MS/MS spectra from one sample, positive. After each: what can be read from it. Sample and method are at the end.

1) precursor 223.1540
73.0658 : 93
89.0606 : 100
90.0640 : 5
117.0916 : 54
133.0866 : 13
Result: [M+H]+ of C10H22O5, probably 3,6,9,12-Tetraoxatetradecan-1-ol, CCOCCOCCOCCOCCO. Likely class: Organooxygen compounds. (p = 0.80). Retention 6.8 min.
Peak assignments: 133.0866 = C6H13O3+ (loss of C4H10O2); 117.0916 = C6H13O2+; 89.0606 = C4H9O2+; 73.0658 = C4H9O+
Structure candidates for C10H22O5 [M+H]+, most likely first: 3,6,9,12-Tetraoxatetradecan-1-ol, CCOCCOCCOCCOCCO 0.80; not listed 0.20

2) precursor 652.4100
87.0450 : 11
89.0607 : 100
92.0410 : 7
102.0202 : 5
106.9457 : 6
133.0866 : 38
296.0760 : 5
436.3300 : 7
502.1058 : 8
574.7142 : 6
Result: [M+NH4]+ of C28H58O15, probably HO-PEG14-OH, OCCOCCOCCOCCOCCOCCOCCOCCOCCOCCOCCOCCOCCOCCO. Likely class: Organooxygen compounds. (p = 0.83). Retention 7.0 min.
Peak assignments: 133.0866 = C6H13O3+; 89.0607 = C4H9O2+; 87.0450 = C4H7O2+
Structure candidates for C28H58O15 [M+NH4]+, most likely first: HO-PEG14-OH, OCCOCCOCCOCCOCCOCCOCCOCCOCCOCCOCCOCCOCCOCCO 0.83; not listed 0.17

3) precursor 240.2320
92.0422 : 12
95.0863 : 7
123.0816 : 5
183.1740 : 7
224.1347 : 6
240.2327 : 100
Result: Tentative composition C15H30NO+. Retention 8.9 min.

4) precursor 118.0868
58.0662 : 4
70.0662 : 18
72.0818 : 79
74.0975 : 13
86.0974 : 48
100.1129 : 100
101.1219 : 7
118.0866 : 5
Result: Composition C5H12NO2+; not identified further. Retention 9.2 min.

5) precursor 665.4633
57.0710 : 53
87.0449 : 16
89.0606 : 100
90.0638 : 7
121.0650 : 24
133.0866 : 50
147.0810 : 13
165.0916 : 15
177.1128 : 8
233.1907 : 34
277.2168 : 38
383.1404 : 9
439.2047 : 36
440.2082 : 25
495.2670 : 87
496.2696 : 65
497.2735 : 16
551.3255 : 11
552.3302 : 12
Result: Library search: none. No formula scored well. Low-mass fragments fit 89.0606 C4H9O2+, 87.0449 C4H7O2+, 57.0710 C4H9+. Possible markers: 89.0606 (polyethylene glycol unit). Retention 10.8 min.

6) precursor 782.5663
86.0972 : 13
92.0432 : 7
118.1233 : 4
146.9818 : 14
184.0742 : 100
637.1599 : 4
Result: Composition C42H82NNaO8P+; not identified further. Likely class: Glycerophospholipids. This scan alone may not settle the call. (p = 0.91). Retention 10.9 min.
Peak assignments: 146.9818 = C2H5NaO4P+; 118.1233 = C6H16NO+; 86.0972 = C5H12N+

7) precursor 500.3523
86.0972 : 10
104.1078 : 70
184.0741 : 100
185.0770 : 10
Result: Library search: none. No formula scored well. Low-mass fragments fit 104.1078 C5H14NO+, 86.0972 C5H12N+. Possible markers: 104.1078 (choline). Retention 10.9 min.

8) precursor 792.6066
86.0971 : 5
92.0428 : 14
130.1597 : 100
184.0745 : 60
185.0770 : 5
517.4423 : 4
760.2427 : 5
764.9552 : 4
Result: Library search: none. No formula scored well. Low-mass fragments fit 130.1597 C8H20N+, 86.0971 C5H12N+. Retention 11.2 min.

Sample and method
Organism or sample type: Homo sapiens
MS platform: Q Exactive
Run details: material: cultured cells
Study: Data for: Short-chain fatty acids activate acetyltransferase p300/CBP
